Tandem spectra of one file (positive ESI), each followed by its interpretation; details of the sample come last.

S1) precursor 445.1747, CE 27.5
strong (>30%): 137.0833 [C8H11NO+•] 170.0631 [C8H12NOS+]
medium (5-30%): 84.0449 [C4H6NO+] 122.0601 [C7H8NO+] 138.0910 [C8H12NO+] 152.0527 [C8H10NS+] 196.0788 [C10H14NOS+] 224.0734 [C11H14NO2S+] 316.1317 [C13H22N3O4S+ (C5H7NO3 lost)]
weak (<5%): 72.0813 [C4H10N+] 85.0290 99.0266 126.0370 130.0496 177.0324 [C5H9N2O3S+] 223.0892 231.0424 241.1007
Result: Likely formula C18H28N4O7S ([M+H]+, ion C18H29N4O7S+). Confidence 0.77.
Chance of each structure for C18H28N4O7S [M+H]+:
  NC(CCC(=O)NC(CSC1CCN2CC=C(CO)C12)C(=O)NCC(=O)O)C(=O)O (20%)
  something else (80%)

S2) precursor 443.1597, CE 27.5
strong (>30%): 122.0713 [C6H8N3+] 123.0791 [C6H9N3+•] 281.1062 [C12H17N4O2S+ (C6H10O5 lost)] 443.1588 [C18H27N4O7S+ (precursor)]
medium (5-30%): 81.0452 [C4H5N2+] 82.0530
weak (<5%): 54.0345 55.0424 85.0289 137.0596 160.0429 165.0771 [C7H9N4O+]
Result: Tentative composition C18H27N4O7S+. Confidence 0.67.
Chance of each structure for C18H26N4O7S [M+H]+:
  Cc1ncc(Cn2c(C)c(CCOC3OC(CO)C(O)C(O)C3O)sc2=O)c(N)n1 (in silico) (17%)
  something else (83%)

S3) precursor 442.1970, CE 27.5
strong (>30%): 217.0968 [C12H13N2O2+] 259.1071 [C14H15N2O3+ (C9H13NO3 lost)] 261.0865 [C13H13N2O4+ (C10H15NO2 lost)] 303.0970 [C15H15N2O5+ (C8H13NO lost)] 442.1963 [C23H28N3O6+ (precursor)]
medium (5-30%): 96.0811 [C6H10N+] 124.0757 [C7H10NO+] 138.0912 [C8H12NO+] 201.0653 [C11H9N2O2+] 202.0737 235.1073 [C12H15N2O3+] 241.0969 [C14H13N2O2+] 257.0919 [C14H13N2O3+ (C9H15NO3 lost)] 277.1179 [C14H17N2O4+ (C9H11NO2 lost)] 285.0863 [C15H13N2O4+ (C8H15NO2 lost)]
weak (<5%): 213.1020 [C13H13N2O+] 233.0923 234.1001
Result: Likely formula C23H27N3O6 ([M+H]+, ion C23H28N3O6+). Confidence 0.71.

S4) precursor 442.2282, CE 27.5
strong (>30%): 55.0551 [C4H7+] 83.0861 [C6H11+] 97.1015 [C7H13+] 125.0962 [C8H13O+] 189.1120 [C9H17O4+] 227.1275 [C12H19O4+] 245.1379 [C12H21O5+ (C6H15NO6 lost)]
medium (5-30%): 57.0342 [C3H5O+] 61.0292 [C2H5O2+] 67.0550 [C5H7+] 69.0342 [C4H5O+] 79.0549 [C6H7+] 81.0704 [C6H9+] 85.0288 [C4H5O2+] 99.0445 [C5H7O2+] 103.0393 [C4H7O3+] 107.0860 [C8H11+] 127.0390 [C6H7O3+]
Result: Tentatively the lipid MGMG 9:1;O2 (C18H32O11, [M+NH4]+). Confidence 0.73.

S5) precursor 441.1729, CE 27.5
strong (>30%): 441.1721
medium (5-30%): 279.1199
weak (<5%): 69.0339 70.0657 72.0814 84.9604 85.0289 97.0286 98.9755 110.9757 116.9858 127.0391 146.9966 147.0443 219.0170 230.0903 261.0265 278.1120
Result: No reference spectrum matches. No formula scored well. Neutral losses: C6H10O5 to 279.1199. Fragments with one fitting formula: 127.0391 C6H7O3+, 97.0286 C5H5O2+, 85.0289 C4H5O2+, 72.0814 C4H10N+, 70.0657 C4H8N+, 69.0339 C4H5O+.

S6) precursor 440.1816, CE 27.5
strong (>30%): 261.0864 [C13H13N2O4+ (C10H13NO2 lost)] 303.0969 [C15H15N2O5+ (C8H11NO lost)]
medium (5-30%): 201.0653 [C11H9N2O2+] 202.0733 [C11H10N2O2+•] 217.0969 [C12H13N2O2+] 257.0912 [C14H13N2O3+ (C9H13NO3 lost)] 285.0864 [C15H13N2O4+ (C8H13NO2 lost)] 440.1804 [C23H26N3O6+ (precursor)]
weak (<5%): 187.0862 213.1015 215.0812 259.1076 260.0788 277.1175
Result: Likely formula C23H25N3O6 ([M+H]+, ion C23H26N3O6+). Confidence 0.71.

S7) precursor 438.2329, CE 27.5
strong (>30%): 57.0343 [C3H5O+] 79.0548 [C6H7+] 93.0702 [C7H9+] 121.1012 [C9H13+] 241.1433 [C13H21O4+ (C6H15NO6 lost)]
medium (5-30%): 67.0549 [C5H7+] 71.0134 [C3H3O2+] 81.0704 [C6H9+] 83.0860 [C6H11+] 85.0289 [C4H5O2+] 91.0546 [C7H7+] 95.0858 [C7H11+] 107.0858 [C8H11+] 131.0853 [C10H11+] 139.1116 [C9H15O+] 149.0961 [C10H13O+] 153.0183 [C7H5O4+] 167.1064 [C10H15O2+]
Result: Tentative composition C19H36NO10+. Confidence 0.58.

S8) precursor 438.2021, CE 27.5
strong (>30%): 241.1329 [C15H17N2O+ (C9H11NO4 lost)] 364.2011 [C22H26N3O2+ (C2H2O3 lost)] 438.2014 [C24H28N3O5+ (precursor)]
medium (5-30%): 362.1854 [C22H24N3O2+ (C2H4O3 lost)] 408.1909 [C23H26N3O4+ (CH2O lost)]
weak (<5%): 199.1230 226.1095 240.1253 332.1377 346.1559 347.1622
Result: Tentative composition C24H28N3O5+. Confidence 0.67.

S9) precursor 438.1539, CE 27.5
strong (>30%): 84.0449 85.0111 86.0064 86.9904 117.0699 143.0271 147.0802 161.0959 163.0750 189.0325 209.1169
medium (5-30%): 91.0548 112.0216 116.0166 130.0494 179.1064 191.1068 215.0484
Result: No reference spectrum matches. Candidate ion formulas, none certain: C16H28N3O9S+ (100% of fragment height). If C16H28N3O9S+: main product ions: 209.1169 C12H17O3+, 191.1068 C12H15O2+, 189.0325 C6H9N2O3S+, 179.1064 C11H15O2+, 163.0750 C10H11O2+, 161.0959 C11H13O+, 147.0802 C10H11O+, 143.0271 C5H7N2OS+, 130.0494 C5H8NO3+, 117.0699 C9H9+, 116.0166 C4H6NOS+, 112.0216 C5H6NS+, 91.0548 C7H7+, 86.9904 C3H3OS+, 86.0064 C3H4NS+, 85.0111 C4H5S+, 84.0449 C4H6NO+.

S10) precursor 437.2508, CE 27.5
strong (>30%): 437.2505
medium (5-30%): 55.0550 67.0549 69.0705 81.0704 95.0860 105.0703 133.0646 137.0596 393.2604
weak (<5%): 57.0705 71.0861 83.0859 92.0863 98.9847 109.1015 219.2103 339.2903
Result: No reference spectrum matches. No formula scored well. Neutral losses: CO2 to 393.2604. Fragments with one fitting formula: 109.1015 C8H13+, 105.0703 C8H9+, 95.0860 C7H11+, 83.0859 C6H11+, 81.0704 C6H9+, 71.0861 C5H11+, 69.0705 C5H9+, 67.0549 C5H7+, 57.0705 C4H9+.

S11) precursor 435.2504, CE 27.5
strong (>30%): 55.0551 [C4H7+] 67.0549 [C5H7+] 69.0705 [C5H9+] 81.0704 [C6H9+] 95.0859 [C7H11+] 98.9845 [H4O4P+] 337.2732 [C21H37O3+ (H3PO4 lost)]
medium (5-30%): 57.0343 [C3H5O+] 79.0548 [C6H7+] 83.0860 [C6H11+] 91.0547 [C7H7+] 93.0703 [C7H9+] 105.0702 [C8H9+] 107.0859 [C8H11+] 109.1015 [C8H13+] 119.0857 [C9H11+] 155.0101 [C3H8O5P+] 263.2368 [C18H31O+ (C3H9O6P lost)]
Result: Tentatively the lipid LPA 18:2 (C21H39O7P, [M+H]+). Confidence 0.51.

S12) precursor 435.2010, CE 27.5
strong (>30%): 137.0595 [C8H9O2+] 161.0594 [C10H9O2+] 189.0907 [C12H13O2+] 195.0286 [C9H7O5+] 207.1012 [C12H15O3+]
medium (5-30%): 85.0289 [C4H5O2+] 91.0546 [C7H7+] 107.0493 [C7H7O+] 119.0491 [C8H7O+] 121.0285 [C7H5O2+] 147.0439 [C9H7O2+] 151.0753 [C9H11O2+] 161.0958 [C11H13O+] 165.0180 [C8H5O4+] 183.0286 [C8H7O5+] 191.0335 [C10H7O4+] 219.0282 [C11H7O5+] 231.0289 [C12H7O5+]
Result: Likely formula C23H30O8 ([M+H]+, ion C23H31O8+). Confidence 0.78.

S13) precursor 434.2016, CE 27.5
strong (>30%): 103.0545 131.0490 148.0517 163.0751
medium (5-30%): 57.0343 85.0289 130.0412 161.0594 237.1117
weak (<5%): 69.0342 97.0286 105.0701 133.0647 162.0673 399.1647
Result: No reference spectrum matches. Candidate ion formulas, none certain: C19H32NO10+ (96% of fragment height). If right, neutral C19H28O10, [M+NH4]+. If C19H32NO10+: main product ions: 237.1117 C13H17O4+, 163.0751 C10H11O2+, 161.0594 C10H9O2+, 133.0647 C9H9O+, 131.0490 C9H7O+, 103.0545 C8H7+, 85.0289 C4H5O2+, 69.0342 C4H5O+, 57.0343 C3H5O+.

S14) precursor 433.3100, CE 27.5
strong (>30%): 55.0551 [C4H7+] 59.0499 [C3H7O+] 85.0653 [C5H9O+] 91.0546 [C7H7+] 93.0701 [C7H9+] 105.0701 [C8H9+] 119.0857 [C9H11+] 145.1013 [C11H13+]
medium (5-30%): 95.0856 [C7H11+] 107.0857 [C8H11+] 117.0700 [C9H9+] 121.1012 [C9H13+] 131.0851 [C10H11+] 133.1010 [C10H13+] 137.0956 [C9H13O+] 143.0857 [C11H11+] 151.1116 [C10H15O+] 157.1009 [C12H13+]
Result: Tentative composition C30H41O2+. Class: Prenol lipids. Confidence 0.81.
Chance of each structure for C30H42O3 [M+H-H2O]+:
  CC(C=CC=C(C)C=CC1=C(C)CC(O)CC1(C)C)=CC=CC=C(C)C=CC(=O)C(C)(C)O (6%)
  CC(C=CC=C(C)C=CC12OC1(C)CC(O)CC2(C)C)=CC=CC=C(C)C=CC=C(C)CO (in silico) (5%)
  something else (89%)

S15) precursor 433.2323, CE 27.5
strong (>30%): 433.2312 [C19H39NaO7P+ (precursor)]
medium (5-30%): 57.0706 [C4H9+] 67.0547 [C5H7+] 71.0861 [C5H11+] 81.0704 [C6H9+] 95.0857 [C7H11+] 109.1016 [C8H13+] 120.9659 313.2720
weak (<5%): 69.0703 [C5H9+] 80.9140 115.0486 119.0854 [C9H11+] 142.0807 185.0341 [C6H11NaO3P+] 415.2215 [C19H37NaO6P+ (H2O lost)]
Result: Ion formula C19H39NaO7P+; adduct and structure open. Confidence 1.00.

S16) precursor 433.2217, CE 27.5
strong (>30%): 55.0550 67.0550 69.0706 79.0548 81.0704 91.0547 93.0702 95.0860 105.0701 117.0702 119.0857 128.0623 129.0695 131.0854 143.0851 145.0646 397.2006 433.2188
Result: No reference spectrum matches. No formula scored well. Neutral losses: 2 H2O to 397.2006. Fragments with one fitting formula: 143.0851 C11H11+, 131.0854 C10H11+, 129.0695 C10H9+, 119.0857 C9H11+, 117.0702 C9H9+, 105.0701 C8H9+, 95.0860 C7H11+, 93.0702 C7H9+, 91.0547 C7H7+, 81.0704 C6H9+, 79.0548 C6H7+.

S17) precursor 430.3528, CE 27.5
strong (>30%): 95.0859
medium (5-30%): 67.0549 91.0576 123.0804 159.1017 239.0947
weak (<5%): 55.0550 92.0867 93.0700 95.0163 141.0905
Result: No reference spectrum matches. Candidate ion formulas, none certain: C24H48NO5+ (70% of fragment height). If C24H48NO5+: fragment formulas: 159.1017 C8H15O3+, 123.0804 C8H11O+, 95.0859 C7H11+, 67.0549 C5H7+.

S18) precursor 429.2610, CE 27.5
strong (>30%): 429.2600 [C24H38NaO5+ (precursor)]
weak (<5%): 67.0548 [C5H7+] 81.0704 [C6H9+] 91.0544 [C7H7+] 93.0703 [C7H9+] 95.0859 [C7H11+] 111.0808 [C7H11O+] 113.0002 134.9972 169.0254 [C9H6NaO2+] 215.1263 [C9H20NaO4+]
Result: Tentative composition C24H38NaO5+. Confidence 0.85.

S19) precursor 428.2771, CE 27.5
strong (>30%): 57.0707 [C4H9+] 71.0862 [C5H11+] 95.0858 [C7H11+] 98.9845 [H4O4P+] 155.0103 [C3H8O5P+] 313.2734 393.2400 [C19H38O6P+ (H2O + NH3 lost)]
medium (5-30%): 55.0550 [C4H7+] 57.0344 [C3H5O+] 67.0550 [C5H7+] 69.0705 [C5H9+] 81.0704 [C6H9+] 83.0860 [C6H11+] 85.1016 [C6H13+] 97.1016 [C7H13+] 109.1015 [C8H13+] 239.2364 [C16H31O+ (C3H12NO6P lost)]
weak (<5%): 123.1169
Result: Likely the lipid LPA 16:0 (C19H39O7P, [M+NH4]+). Confidence 0.76.

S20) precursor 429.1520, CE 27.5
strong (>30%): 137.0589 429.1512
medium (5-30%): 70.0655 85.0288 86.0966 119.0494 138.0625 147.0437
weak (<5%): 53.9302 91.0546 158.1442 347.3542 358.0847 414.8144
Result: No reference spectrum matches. No formula scored well. Fragments with one fitting formula: 91.0546 C7H7+, 86.0966 C5H12N+, 85.0288 C4H5O2+, 70.0655 C4H8N+.

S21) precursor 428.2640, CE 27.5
strong (>30%): 67.0549 [C5H7+] 79.0547 [C6H7+] 81.0704 [C6H9+] 275.2001 [C18H27O2+ (C4H11NO5 lost)]
medium (5-30%): 69.0705 [C5H9+] 83.0859 [C6H11+] 91.0546 [C7H7+] 93.0701 [C7H9+] 95.0856 [C7H11+] 105.0702 [C8H9+] 109.0651 [C7H9O+] 119.0856 [C9H11+] 133.1012 [C10H13+] 145.1007 [C11H13+] 252.0631 270.0756 293.2108 [C18H29O3+ (C4H9NO4 lost)] 371.1114
Result: Likely formula C22H34O7 ([M+NH4]+, ion C22H38NO7+). Confidence 0.84.

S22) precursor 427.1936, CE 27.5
strong (>30%): 427.1929 [C19H32NaO9+ (precursor)]
weak (<5%): 55.0550 [C4H7+] 83.0496 [C5H7O+] 85.0290 [C4H5O2+] 99.0444 [C5H7O2+] 203.0525 [C6H12NaO6+] 247.1306 [C13H20NaO3+ (C6H12O6 lost)] 265.1401 409.1876
Result: Likely formula C19H32O9 ([M+Na]+, ion C19H32NaO9+). Confidence 0.71.

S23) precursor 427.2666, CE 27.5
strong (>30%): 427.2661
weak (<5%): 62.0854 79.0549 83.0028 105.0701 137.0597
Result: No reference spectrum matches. Candidate ion formulas, none certain: C27H39O2S+ (71% of fragment height); C21H40NaO7+ (71% of fragment height). If C27H39O2S+: peaks explained: 137.0597 C8H9O2+, 105.0701 C8H9+, 79.0549 C6H7+.

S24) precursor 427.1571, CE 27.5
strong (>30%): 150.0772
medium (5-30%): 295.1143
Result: Tentatively CC(O)C(NC(=O)N(C)c1ncnc2c1ncn2C1OC(CO)C(O)C1O)C(=O)O (C16H22N6O8, [M+H]+). Class: Purine nucleosides. Confidence 0.51.
Chance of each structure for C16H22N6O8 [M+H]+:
  CC(O)C(NC(=O)N(C)c1ncnc2c1ncn2C1OC(CO)C(O)C1O)C(=O)O (51%)
  something else (49%)

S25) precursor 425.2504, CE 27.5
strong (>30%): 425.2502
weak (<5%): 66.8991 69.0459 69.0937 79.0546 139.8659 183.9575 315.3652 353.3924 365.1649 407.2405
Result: Tentative composition C21H38NaO7+.

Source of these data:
Species named by the depositors: Cycas revoluta
MS platform: Q Exactive
Project: Reference metabolome of Cycas revoluta, several tissues, redundant spectra removed
